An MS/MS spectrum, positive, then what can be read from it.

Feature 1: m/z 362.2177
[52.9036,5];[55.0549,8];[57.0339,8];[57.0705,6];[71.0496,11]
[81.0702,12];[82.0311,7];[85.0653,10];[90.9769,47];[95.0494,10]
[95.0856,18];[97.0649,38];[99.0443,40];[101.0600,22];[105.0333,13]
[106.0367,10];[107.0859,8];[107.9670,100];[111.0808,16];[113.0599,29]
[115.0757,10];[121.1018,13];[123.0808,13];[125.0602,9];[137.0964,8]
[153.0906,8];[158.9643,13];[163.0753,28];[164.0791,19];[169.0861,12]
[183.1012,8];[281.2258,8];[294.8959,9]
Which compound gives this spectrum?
Tentative composition C17H32NO7+. This scan alone may not settle the call. Estimated probability 0.70. Retention time: 7.6 min.
Peak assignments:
- 183.1012 C10H15O3+ (loss of C7H17NO4)
- 169.0861 C9H13O3+ (loss of C8H19NO4)
- 163.0753 C10H11O2+ (loss of C7H21NO5)
- 153.0906 C9H13O2+
- 137.0964 C9H13O+
- 125.0602 C7H9O2+
- 123.0808 C8H11O+
- 121.1018 C9H13+
- 115.0757 C6H11O2+
- 113.0599 C6H9O2+
- 111.0808 C7H11O+
- 107.0859 C8H11+
- 105.0333 C7H5O+
- 101.0600 C5H9O2+
- 99.0443 C5H7O2+
- 97.0649 C6H9O+
- 95.0856 C7H11+
- 95.0494 C6H7O+
- 85.0653 C5H9O+
- 81.0702 C6H9+
- 71.0496 C4H7O+
- 57.0705 C4H9+
- 57.0339 C3H5O+
- 55.0549 C4H7+

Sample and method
Source: Homo sapiens
MS platform: Q Exactive
This injection: method: C18 LC-MS/MS positive mode DDA, Q Exactive; material: tooth crown (enamel and dentin); treatment: hydrogen peroxide bleaching
Dataset: phase 3 300 human teeth samples
Tags: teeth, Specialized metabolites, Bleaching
